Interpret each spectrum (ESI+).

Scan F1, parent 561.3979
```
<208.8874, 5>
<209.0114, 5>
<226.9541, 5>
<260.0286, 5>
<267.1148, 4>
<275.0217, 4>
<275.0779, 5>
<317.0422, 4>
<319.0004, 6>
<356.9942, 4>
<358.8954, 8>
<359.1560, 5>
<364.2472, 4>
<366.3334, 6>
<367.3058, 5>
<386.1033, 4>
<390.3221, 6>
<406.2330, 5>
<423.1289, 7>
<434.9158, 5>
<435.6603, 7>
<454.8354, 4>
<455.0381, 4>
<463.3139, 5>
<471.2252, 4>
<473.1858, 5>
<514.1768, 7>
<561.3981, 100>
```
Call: Ion formula probably C28H58NaO9+. This scan alone may not settle the call. tR 6.4 min.

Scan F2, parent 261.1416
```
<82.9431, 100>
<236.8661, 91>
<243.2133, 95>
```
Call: Ion formula probably C15H21N2S+. tR 7.0 min.

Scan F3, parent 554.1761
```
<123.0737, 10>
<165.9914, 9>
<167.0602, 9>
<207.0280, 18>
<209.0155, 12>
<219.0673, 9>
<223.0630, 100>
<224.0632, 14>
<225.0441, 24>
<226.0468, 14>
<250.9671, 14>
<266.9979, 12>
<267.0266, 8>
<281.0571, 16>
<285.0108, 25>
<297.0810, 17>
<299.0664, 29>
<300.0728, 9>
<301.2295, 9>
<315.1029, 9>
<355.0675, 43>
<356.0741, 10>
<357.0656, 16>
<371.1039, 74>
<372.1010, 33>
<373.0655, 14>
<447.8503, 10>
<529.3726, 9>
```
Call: Reads as siloxane background ion. Confidence 0.95. tR 7.4 min.

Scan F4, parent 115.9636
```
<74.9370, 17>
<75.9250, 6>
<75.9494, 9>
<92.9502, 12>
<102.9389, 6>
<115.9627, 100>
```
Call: Reads as inorganic or metal-containing ion. Confidence 0.65. tR 10.1 min.

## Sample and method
Run details: blank or medium control
